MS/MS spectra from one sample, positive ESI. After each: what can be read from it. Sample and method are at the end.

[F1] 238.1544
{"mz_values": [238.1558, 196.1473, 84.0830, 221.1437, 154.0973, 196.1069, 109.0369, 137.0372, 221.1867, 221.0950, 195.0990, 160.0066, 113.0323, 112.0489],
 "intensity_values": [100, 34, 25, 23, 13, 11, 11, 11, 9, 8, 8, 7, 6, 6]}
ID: Best ion formula, uncertain: C12H20N3O2+. This scan alone may not settle the call. RT 3.2 min.

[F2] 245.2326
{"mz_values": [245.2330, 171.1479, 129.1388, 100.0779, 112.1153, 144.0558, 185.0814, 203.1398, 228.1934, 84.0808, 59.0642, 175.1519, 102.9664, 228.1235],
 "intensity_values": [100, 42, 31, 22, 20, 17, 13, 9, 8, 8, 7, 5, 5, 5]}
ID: Likely formula C12H28N4O ([M+H]+, ion C12H29N4O+). RT 3.0 min.

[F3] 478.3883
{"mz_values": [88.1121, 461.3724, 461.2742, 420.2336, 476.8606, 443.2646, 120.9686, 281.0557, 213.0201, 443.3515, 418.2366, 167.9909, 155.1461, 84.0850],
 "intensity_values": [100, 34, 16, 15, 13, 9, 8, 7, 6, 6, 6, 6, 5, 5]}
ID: Ion formula C29H52NO4+; adduct and structure open. This scan alone may not settle the call. RT 3.0 min.
Annotated peaks: 88.1121: C5H14N+ | 443.3515: C29H47O3+ loss of H2O + NH3

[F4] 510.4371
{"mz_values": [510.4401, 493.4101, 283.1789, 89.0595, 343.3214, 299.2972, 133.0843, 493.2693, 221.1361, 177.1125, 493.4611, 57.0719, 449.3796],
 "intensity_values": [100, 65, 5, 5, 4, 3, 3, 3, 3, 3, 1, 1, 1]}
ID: Neutral losses: NH3 to 493.4101. Fragments with one fitting formula: 89.0595 C4H9O2+. RT 3.1 min.

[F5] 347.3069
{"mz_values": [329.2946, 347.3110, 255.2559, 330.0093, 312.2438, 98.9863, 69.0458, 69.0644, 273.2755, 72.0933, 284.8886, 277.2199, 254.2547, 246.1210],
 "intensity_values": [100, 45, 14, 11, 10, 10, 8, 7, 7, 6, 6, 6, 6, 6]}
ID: Neutral losses: H2O to 329.2946. Tentative formulas, best first: C22H39N2O+, score 0.75. The first would be C22H38N2O as [M+H]+. RT 3.2 min.

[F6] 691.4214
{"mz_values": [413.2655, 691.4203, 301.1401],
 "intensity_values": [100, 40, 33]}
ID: Best ion formula, uncertain: C40H60NaO8+. RT 3.4 min.
Annotated peaks: 301.1401: C16H22NaO4+ | 413.2655: C24H38NaO4+ | 691.4203: C40H60NaO8+ (precursor)

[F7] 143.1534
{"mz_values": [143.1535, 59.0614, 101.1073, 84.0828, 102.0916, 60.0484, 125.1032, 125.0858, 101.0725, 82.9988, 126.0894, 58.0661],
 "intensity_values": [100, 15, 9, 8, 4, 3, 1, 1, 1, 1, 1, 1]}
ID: Neutral losses: C3H6 to 101.1073. Fragments with one fitting formula: 101.1073 C5H13N2+. RT 3.1 min.

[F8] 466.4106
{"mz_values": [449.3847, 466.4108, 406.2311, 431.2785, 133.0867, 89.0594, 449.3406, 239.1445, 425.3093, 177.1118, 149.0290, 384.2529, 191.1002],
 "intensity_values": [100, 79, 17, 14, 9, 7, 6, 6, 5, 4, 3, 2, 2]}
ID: Likely formula C25H52O6 ([M+NH4]+, ion C25H56NO6+). Likely class: Organooxygen compounds. This scan alone may not settle the call. RT 3.2 min.
Chance of each structure for C25H52O6 [M+NH4]+: CCCCCCCCCCCCCCCOCCOCCOCCOCCOCCO (0.48) | none of these (0.52)
Annotated peaks: 449.3847: C25H53O6+ loss of NH3 | 466.4108: C25H56NO6+ (precursor)

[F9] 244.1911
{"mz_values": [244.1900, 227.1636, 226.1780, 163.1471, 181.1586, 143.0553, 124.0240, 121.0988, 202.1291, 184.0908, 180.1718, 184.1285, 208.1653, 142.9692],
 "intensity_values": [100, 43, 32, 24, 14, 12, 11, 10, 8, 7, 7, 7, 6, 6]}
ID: Ion formula C13H26NO3+; adduct and structure open. This ion alone may not settle the call. RT 3.3 min.

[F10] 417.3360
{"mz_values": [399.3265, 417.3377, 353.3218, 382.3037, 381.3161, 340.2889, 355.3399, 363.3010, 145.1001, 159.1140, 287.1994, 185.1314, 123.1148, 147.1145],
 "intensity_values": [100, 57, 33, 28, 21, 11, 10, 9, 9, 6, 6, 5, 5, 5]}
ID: Likely formula C27H44O3 ([M+H]+, ion C27H45O3+). Likely class: Steroids and steroid derivatives. RT 3.3 min.
Chance of each structure for C27H44O3 [M+H]+: Secalciferol, C=C1CCC(O)CC1=CC=C1CCCC2(C)C1CCC2C(C)CCC(O)C(C)(C)O (0.25) | CC(CCCC(C)(C)O)C1CC(=O)C2=C3CCC4CC(O)CCC4(C)C3CCC21C (0.11) | 7-keto-25-hydroxycholesterol, CC(CCCC(C)(C)O)C1CCC2C3C(=O)C=C4CC(O)CCC4(C)C3CCC12C (0.06) | none of these (0.58)
Annotated peaks: 287.1994: C19H27O2+ | 353.3218: C26H41+ loss of CH2O2 + H2O | 381.3161: C27H41O+ loss of 2 H2O | 399.3265: C27H43O2+ loss of H2O | 417.3377: C27H45O3+ (precursor)

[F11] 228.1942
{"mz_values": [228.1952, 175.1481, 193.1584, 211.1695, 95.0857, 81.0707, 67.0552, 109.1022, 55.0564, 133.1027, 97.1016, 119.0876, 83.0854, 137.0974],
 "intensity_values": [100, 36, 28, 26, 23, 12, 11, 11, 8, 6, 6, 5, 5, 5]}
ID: Fragments with one fitting formula: 97.1016 C7H13+, 95.0857 C7H11+, 83.0854 C6H11+. RT 3.0 min.

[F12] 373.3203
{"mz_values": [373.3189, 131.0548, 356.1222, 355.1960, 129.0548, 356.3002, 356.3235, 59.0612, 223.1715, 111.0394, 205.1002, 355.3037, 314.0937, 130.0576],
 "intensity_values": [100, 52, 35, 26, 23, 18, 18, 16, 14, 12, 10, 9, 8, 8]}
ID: Fragments with one fitting formula: 129.0548 C6H9O3+, 59.0612 C2H7N2+. RT 3.4 min.

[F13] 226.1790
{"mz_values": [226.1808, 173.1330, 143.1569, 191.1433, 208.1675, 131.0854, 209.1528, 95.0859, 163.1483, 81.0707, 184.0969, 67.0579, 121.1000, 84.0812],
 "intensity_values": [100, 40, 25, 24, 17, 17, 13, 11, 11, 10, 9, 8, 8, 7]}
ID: Ion formula C13H24NO2+; adduct and structure open. This scan alone may not settle the call. RT 3.0 min.
Annotated peaks: 81.0707: C6H9+ | 84.0812: C5H10N+ | 95.0859: C7H11+ | 131.0854: C10H11+ loss of C3H13NO2 | 163.1483: C12H19+ loss of CH5NO2 | 173.1330: C13H17+ loss of 2 H2O + NH3 | 191.1433: C13H19O+ loss of H2O + NH3 | 209.1528: C13H21O2+ loss of NH3 | 226.1808: C13H24NO2+ (precursor)

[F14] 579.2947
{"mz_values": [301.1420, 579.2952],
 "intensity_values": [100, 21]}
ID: Best ion formula, uncertain: C32H44NaO8+. This scan alone may not settle the call. RT 3.2 min.

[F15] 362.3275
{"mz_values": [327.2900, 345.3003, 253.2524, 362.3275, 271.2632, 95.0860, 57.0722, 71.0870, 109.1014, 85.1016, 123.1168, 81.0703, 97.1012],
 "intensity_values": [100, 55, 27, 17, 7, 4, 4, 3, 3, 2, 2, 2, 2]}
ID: Likely the lipid MG 17:0 (C20H40O4, [M+NH4]+). RT 3.2 min.
Annotated peaks: 253.2524: C17H33O+ | 271.2632: C17H35O2+ loss of C3H9NO2 | 327.2900: C20H39O3+ loss of H2O + NH3 | 345.3003: C20H41O4+ loss of NH3 | 362.3275: C20H44NO4+ (precursor)

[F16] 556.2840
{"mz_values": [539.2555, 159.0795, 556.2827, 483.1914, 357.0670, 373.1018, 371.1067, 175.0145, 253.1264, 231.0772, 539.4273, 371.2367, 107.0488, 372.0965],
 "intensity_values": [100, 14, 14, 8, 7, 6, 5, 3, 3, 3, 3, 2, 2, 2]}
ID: Neutral losses: NH3 to 539.2555. Tentative formulas, best first: C30H42N3O5S+, score 0.30. RT 2.9 min.

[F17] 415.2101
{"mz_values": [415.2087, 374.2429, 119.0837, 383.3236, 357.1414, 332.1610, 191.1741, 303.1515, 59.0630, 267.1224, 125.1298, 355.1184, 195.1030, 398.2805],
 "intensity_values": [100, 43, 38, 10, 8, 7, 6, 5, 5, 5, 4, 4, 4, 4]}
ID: Best ion formula, uncertain: C22H32NaO6+. RT 3.2 min.

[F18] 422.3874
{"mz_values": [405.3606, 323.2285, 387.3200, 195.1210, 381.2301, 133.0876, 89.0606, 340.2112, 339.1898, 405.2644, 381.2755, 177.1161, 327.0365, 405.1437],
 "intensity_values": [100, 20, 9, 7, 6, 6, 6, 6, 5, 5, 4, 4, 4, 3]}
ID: Neutral losses: NH3 to 405.3606. Fragments with one fitting formula: 89.0606 C4H9O2+. RT 3.2 min.

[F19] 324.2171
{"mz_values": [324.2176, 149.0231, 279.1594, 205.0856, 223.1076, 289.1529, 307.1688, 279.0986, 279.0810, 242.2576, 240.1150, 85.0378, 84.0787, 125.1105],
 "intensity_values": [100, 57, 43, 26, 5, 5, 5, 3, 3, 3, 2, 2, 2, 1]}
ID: Best ion formula, uncertain: C18H30NO4+. This scan alone may not settle the call. RT 3.0 min.
Annotated peaks: 149.0231: C8H5O3+ | 279.1594: C16H23O4+ loss of C2H7N | 324.2176: C18H30NO4+ (precursor)

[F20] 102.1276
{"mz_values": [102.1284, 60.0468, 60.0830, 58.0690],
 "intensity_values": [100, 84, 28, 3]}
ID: Best ion formula, uncertain: C6H16N+. RT 3.0 min.

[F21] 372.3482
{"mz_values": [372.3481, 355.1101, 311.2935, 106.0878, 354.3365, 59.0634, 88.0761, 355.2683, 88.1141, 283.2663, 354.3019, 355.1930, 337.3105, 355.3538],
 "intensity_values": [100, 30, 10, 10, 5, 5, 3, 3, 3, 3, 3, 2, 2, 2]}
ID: Likely formula C22H45NO3 ([M+H]+, ion C22H46NO3+). RT 3.1 min.

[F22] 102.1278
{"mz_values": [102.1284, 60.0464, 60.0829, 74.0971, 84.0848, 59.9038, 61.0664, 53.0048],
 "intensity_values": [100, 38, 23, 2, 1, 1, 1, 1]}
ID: Best ion formula, uncertain: C6H16N+. RT 3.4 min.

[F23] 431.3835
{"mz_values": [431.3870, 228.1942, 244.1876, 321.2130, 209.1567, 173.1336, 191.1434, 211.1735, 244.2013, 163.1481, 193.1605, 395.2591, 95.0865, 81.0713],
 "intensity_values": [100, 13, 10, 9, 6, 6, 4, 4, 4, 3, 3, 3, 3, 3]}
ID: Fragments with one fitting formula: 163.1481 C12H19+. RT 3.0 min.

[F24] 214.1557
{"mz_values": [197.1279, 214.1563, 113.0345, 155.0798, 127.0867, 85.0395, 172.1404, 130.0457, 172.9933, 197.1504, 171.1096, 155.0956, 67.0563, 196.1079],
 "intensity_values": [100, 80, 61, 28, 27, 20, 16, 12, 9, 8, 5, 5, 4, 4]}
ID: Best ion formula, uncertain: C10H20N3O2+. This ion alone may not settle the call. RT 3.2 min.
Annotated peaks: 85.0395: C3H5N2O+ | 113.0345: C4H5N2O2+ | 127.0867: C6H11N2O+ loss of C4H9NO | 197.1279: C10H17N2O2+ loss of NH3 | 214.1563: C10H20N3O2+ (precursor)

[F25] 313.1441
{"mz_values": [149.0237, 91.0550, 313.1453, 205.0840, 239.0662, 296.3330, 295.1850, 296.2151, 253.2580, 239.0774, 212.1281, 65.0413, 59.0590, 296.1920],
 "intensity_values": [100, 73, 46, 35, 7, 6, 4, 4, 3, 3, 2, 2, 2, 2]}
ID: [M+H]+ of C19H20O4; probably Benzyl butyl phthalate, CCCCOC(=O)c1ccccc1C(=O)OCc1ccccc1 or a near isomer. Likely class: Benzene and substituted derivatives. This scan alone may not settle the call. RT 3.1 min.
Chance of each structure for C19H20O4 [M+H]+: Benzyl butyl phthalate, CCCCOC(=O)c1ccccc1C(=O)OCc1ccccc1 (0.80) | none of these (0.20)
Annotated peaks: 91.0550: C7H7+ | 149.0237: C8H5O3+ | 313.1453: C19H21O4+ (precursor)

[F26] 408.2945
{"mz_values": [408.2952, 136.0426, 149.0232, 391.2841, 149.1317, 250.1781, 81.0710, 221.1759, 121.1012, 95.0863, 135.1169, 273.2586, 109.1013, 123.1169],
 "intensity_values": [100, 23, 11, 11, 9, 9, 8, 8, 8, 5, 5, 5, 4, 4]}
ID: Likely formula C24H41NO2S ([M+H]+, ion C24H42NO2S+). RT 3.3 min.
Chance of each structure for C24H41NO2S [M+H]+: COC(=O)C(CS)NCC=C(C)CCC=C(C)CCC=C(C)CCC=C(C)C (0.48) | COC(=O)C(N)CSCC=C(C)CCC=C(C)CCC=C(C)CCC=C(C)C (0.05) | COC(=O)C(N)CSC(C=C(C)CCC=C(C)C)CC=C(C)CCC=C(C)C (0.04) | none of these (0.43)
Annotated peaks: 95.0863: C7H11+ | 109.1013: C8H13+ | 121.1012: C9H13+ | 123.1169: C9H15+ | 135.1169: C10H15+ | 136.0426: C4H10NO2S+ | 149.1317: C11H17+ | 273.2586: C20H33+ | 408.2952: C24H42NO2S+ (precursor)

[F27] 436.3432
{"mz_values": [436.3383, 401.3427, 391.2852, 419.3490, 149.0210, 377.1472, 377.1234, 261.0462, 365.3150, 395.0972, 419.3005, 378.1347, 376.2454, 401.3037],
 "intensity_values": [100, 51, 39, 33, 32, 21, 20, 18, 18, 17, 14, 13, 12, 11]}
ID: Neutral losses: H2O + NH3 to 401.3037, C2H7N to 391.2852. RT 3.2 min.

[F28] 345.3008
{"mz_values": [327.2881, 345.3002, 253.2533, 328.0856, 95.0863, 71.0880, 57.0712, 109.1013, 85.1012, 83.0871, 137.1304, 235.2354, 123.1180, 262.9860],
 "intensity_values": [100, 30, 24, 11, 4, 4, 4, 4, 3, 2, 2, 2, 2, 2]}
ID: Likely formula C20H40O4 ([M+H]+, ion C20H41O4+). Likely class: Glycerolipids. This scan alone may not settle the call. RT 3.1 min.
Annotated peaks: 95.0863: C7H11+ | 253.2533: C17H33O+ loss of C3H8O3 | 327.2881: C20H39O3+ loss of H2O | 345.3002: C20H41O4+ (precursor)

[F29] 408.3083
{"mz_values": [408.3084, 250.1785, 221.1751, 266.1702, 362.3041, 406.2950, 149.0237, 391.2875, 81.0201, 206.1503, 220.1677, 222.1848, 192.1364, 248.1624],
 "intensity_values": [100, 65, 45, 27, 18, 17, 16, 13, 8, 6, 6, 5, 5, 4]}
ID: Best ion formula, uncertain: C22H43NNaO4+. This ion alone may not settle the call. RT 3.0 min.
Annotated peaks: 81.0201: C4H3NO+• | 192.1364: C10H19NNaO+ | 220.1677: C12H23NNaO+ | 221.1751: C11H25O4+ | 222.1848: C14H24NO+ | 248.1624: C13H23NNaO2+ | 250.1785: C13H25NNaO2+ | 362.3041: C21H41NNaO2+ loss of CH2O2 | 408.3084: C22H43NNaO4+ (precursor)

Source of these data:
Organism or sample type: Homo sapiens
Sample: treatment: BSA-oleate; dose: 200 µM oleate for 24 h; strain: HuH-7_Lok; medium: delipidated serum DMEM; genotype: non-targeting shRNA control; material: HuH-7_Lok liver cell line cells
Study: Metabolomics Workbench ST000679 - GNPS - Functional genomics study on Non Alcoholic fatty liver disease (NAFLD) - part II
Keywords: Metabolomics Workbench, ST000679, MS analysis
